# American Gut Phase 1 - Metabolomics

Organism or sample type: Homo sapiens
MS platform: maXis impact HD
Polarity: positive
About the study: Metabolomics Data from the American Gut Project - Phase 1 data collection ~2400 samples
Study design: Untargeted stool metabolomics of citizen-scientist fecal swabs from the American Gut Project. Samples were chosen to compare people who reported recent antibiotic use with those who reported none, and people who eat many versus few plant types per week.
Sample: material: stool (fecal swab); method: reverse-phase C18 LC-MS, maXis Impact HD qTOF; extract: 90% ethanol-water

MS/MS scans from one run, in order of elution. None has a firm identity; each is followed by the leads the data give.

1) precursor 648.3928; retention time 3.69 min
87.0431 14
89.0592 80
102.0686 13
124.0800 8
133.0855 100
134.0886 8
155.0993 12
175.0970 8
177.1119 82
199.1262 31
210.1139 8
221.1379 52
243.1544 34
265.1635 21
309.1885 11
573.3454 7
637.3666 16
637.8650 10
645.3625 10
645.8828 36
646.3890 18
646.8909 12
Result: Best ion formula, uncertain: C32H58NO12+. This scan alone may not settle the call. Estimated probability 0.80.
Peak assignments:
  309.1885 C14H29O7+
  265.1635 C12H25O6+
  221.1379 C10H21O5+
  175.0970 C8H15O4+
  89.0592 C4H9O2+
  87.0431 C4H7O2+

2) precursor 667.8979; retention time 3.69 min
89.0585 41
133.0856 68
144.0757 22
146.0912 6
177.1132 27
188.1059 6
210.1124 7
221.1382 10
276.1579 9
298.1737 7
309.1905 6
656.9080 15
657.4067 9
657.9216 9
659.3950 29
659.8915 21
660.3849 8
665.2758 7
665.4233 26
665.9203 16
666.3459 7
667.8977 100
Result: By mass alone: 146.0912 C5H12N3O2+, 144.0757 C5H10N3O2+.

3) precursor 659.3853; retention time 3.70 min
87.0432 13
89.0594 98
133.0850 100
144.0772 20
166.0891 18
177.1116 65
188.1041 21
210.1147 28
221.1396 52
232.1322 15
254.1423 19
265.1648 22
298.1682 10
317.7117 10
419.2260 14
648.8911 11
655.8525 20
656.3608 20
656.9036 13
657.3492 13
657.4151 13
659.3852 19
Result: Best ion formula, uncertain: C32H51N8O7+. The call may need more than this one scan. Estimated probability 0.58.
Peak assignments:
  659.3852 precursor
  298.1682 C18H22N2O2+•
  254.1423 C16H18N2O+•
  232.1322 C14H18NO2+
  210.1147 C14H14N2+•
  144.0772 C5H10N3O2+
  87.0432 C4H7O2+
Structure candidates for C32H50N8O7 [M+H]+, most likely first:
  18% CC(C)CC(NC(=O)C(Cc1cnc[nH]1)NC(=O)C(N)C(C)C)C(=O)N1CCCC1C(=O)N1CCCC1C(=O)N1CCCC1C(=O)O
  3% CCC(C)C(NC(=O)C(Cc1cnc[nH]1)NC(=O)C(N)C(C)C)C(=O)N1CCCC1C(=O)N1CCCC1C(=O)N1CCCC1C(=O)O (in silico)
  79% something else

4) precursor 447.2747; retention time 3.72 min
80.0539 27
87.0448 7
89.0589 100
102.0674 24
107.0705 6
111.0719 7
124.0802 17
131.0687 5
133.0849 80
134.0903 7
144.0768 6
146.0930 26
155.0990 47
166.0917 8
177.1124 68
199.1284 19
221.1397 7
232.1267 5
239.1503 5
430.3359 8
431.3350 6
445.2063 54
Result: Best ion formula, uncertain: C26H39O6+. Another ion of the same compound would help confirm this. Estimated probability 0.50.
Peak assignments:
  107.0705 C4H11O3+
  87.0448 C4H7O2+

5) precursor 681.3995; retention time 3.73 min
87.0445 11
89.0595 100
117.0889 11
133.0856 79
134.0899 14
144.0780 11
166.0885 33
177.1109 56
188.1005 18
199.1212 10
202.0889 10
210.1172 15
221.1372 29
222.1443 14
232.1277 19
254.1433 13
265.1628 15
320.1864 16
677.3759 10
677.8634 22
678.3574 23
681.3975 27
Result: By mass alone: 89.0595 C4H9O2+, 87.0445 C4H7O2+. Commonly read as 89.0595 (polyethylene glycol unit), though other structures fit.

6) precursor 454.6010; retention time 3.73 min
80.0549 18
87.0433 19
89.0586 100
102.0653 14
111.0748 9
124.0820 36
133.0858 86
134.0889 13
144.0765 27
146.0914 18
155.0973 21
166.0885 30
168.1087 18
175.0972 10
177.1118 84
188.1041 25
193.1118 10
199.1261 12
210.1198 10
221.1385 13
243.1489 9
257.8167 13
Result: By mass alone: 146.0914 C5H12N3O2+, 102.0653 C3H8N3O+, 89.0586 C4H9O2+, 87.0433 C4H7O2+. Commonly read as 89.0586 (polyethylene glycol unit), though other structures fit.

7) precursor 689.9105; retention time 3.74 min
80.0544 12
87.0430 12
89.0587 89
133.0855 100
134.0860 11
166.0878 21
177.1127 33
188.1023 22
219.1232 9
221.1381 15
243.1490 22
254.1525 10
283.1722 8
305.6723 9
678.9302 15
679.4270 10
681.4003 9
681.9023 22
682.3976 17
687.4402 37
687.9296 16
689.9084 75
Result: By mass alone: 89.0587 C4H9O2+, 87.0430 C4H7O2+. Commonly read as 89.0587 (polyethylene glycol unit), though other structures fit.

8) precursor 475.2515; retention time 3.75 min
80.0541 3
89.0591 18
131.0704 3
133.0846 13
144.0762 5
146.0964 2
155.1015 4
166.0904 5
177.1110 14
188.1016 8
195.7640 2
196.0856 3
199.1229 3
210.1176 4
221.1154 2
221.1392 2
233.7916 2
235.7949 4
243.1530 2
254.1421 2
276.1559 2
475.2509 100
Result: Best ion formula, uncertain: C21H40NaO10+. Another ion of the same compound would help confirm this.

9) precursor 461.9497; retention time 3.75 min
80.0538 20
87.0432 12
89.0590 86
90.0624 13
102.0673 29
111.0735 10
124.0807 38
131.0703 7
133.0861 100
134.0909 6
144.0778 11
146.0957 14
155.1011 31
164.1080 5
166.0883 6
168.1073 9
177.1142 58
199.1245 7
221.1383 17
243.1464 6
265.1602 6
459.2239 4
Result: By mass alone: 146.0957 C10H12N+, 131.0703 C6H11O3+, 89.0590 C4H9O2+, 87.0432 C4H7O2+. Commonly read as 89.0590 (polyethylene glycol unit), though other structures fit.

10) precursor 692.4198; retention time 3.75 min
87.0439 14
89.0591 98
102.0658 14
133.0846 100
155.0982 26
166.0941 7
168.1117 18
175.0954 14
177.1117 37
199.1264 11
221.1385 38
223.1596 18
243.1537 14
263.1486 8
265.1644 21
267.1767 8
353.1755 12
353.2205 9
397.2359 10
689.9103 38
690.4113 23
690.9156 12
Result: Best ion formula, uncertain: C34H62NO13+. This scan alone may not settle the call.

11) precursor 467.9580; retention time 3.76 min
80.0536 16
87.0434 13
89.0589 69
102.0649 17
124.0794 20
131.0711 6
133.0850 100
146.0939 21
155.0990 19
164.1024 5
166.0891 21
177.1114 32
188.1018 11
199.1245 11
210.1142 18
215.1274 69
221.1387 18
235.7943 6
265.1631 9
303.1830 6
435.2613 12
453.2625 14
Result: By mass alone: 89.0589 C4H9O2+, 87.0434 C4H7O2+. Commonly read as 89.0589 (polyethylene glycol unit), though other structures fit.

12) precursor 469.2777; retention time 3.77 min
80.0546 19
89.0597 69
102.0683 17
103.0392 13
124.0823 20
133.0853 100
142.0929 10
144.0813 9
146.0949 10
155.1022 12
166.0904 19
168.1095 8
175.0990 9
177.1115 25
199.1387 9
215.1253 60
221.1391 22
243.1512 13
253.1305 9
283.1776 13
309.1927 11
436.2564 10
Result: Best ion formula, uncertain: C25H41O8+. This scan alone may not settle the call. Estimated probability 0.80.
Peak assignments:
  221.1391 C10H21O5+
  103.0392 C4H7O3+
  89.0597 C4H9O2+

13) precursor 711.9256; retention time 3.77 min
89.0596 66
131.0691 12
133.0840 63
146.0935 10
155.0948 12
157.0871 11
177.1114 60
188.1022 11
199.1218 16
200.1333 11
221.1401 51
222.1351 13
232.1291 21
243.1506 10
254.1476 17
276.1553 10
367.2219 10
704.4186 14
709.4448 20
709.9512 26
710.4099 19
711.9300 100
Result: By mass alone: 89.0596 C4H9O2+. Commonly read as 89.0596 (polyethylene glycol unit), though other structures fit.

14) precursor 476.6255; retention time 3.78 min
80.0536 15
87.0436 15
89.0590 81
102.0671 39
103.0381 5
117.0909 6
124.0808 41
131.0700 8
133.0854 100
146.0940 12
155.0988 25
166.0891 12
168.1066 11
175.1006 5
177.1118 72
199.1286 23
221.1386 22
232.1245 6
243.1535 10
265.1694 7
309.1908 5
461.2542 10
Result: By mass alone: 103.0381 C4H7O3+, 89.0590 C4H9O2+, 87.0436 C4H7O2+. Commonly read as 89.0590 (polyethylene glycol unit), though other structures fit.

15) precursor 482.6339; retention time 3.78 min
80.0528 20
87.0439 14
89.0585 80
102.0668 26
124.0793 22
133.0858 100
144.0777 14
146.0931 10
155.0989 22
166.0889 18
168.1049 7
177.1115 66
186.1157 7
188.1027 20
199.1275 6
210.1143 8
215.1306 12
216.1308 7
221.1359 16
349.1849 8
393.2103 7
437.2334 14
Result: By mass alone: 89.0585 C4H9O2+, 87.0439 C4H7O2+. Commonly read as 89.0585 (polyethylene glycol unit), though other structures fit.

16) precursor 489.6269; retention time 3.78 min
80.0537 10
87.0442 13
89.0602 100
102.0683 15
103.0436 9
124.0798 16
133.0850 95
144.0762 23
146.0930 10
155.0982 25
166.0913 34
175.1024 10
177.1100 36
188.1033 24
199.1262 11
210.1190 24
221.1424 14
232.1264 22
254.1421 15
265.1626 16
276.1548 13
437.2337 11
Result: By mass alone: 144.0762 C5H10N3O2+, 89.0602 C4H9O2+, 87.0442 C4H7O2+. Commonly read as 89.0602 (polyethylene glycol unit), though other structures fit.

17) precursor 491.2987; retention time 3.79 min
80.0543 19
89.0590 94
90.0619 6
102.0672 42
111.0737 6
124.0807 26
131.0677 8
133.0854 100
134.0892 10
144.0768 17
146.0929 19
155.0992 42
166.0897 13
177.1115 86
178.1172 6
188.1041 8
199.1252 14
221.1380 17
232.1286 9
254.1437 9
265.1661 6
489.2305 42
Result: Best ion formula, uncertain: C28H43O7+. Another ion of the same compound would help confirm this. Estimated probability 0.60.

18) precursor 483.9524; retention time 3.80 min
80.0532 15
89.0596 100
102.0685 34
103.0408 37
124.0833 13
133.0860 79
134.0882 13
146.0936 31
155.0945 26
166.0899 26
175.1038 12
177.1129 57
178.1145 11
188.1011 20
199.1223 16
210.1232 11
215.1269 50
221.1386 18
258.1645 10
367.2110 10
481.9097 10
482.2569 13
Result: By mass alone: 89.0596 C4H9O2+. Commonly read as 89.0596 (polyethylene glycol unit), though other structures fit.

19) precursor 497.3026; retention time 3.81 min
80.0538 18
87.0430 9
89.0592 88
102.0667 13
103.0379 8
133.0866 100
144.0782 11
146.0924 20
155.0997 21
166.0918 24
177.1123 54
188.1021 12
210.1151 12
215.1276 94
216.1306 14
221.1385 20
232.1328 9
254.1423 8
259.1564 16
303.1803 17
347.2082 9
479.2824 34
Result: By mass alone: 103.0379 C4H7O3+, 89.0592 C4H9O2+, 87.0430 C4H7O2+. Commonly read as 89.0592 (polyethylene glycol unit), though other structures fit.

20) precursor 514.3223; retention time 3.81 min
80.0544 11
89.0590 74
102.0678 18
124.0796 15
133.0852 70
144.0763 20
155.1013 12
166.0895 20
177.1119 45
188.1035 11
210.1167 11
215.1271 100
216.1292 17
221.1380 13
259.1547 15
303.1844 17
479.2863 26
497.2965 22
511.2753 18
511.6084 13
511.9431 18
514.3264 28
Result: Likely formula C23H44O11 ([M+NH4]+, ion C23H48NO11+). Estimated probability 0.90.
Peak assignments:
  514.3264 precursor
  497.2965 C23H45O11+
  479.2863 C23H43O10+
  259.1547 C13H23O5+
  221.1380 C10H21O5+
  215.1271 C11H19O4+
  89.0590 C4H9O2+
Structure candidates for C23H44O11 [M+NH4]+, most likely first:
  18% O=C(O)CCCCCCCC(=O)OCCOCCOCCOCCOCCOCCOCCO (in silico)
  82% something else

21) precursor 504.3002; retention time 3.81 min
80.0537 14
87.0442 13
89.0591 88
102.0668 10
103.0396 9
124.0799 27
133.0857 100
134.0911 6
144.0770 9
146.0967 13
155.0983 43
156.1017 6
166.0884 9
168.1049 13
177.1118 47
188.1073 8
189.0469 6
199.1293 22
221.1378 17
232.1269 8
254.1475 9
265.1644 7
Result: Best ion formula, uncertain: C21H46NO12+. This scan alone may not settle the call. Estimated probability 0.80.
Peak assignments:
  265.1644 C12H25O6+
  221.1378 C10H21O5+
  188.1073 C12H14NO+
  146.0967 C10H12N+
  103.0396 C4H7O3+
  89.0591 C4H9O2+
  87.0442 C4H7O2+

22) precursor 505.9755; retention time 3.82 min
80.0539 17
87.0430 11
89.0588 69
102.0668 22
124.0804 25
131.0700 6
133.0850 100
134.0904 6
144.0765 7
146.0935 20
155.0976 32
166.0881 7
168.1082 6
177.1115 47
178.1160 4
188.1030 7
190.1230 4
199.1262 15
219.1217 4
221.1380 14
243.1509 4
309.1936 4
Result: By mass alone: 89.0588 C4H9O2+, 87.0430 C4H7O2+. Commonly read as 89.0588 (polyethylene glycol unit), though other structures fit.
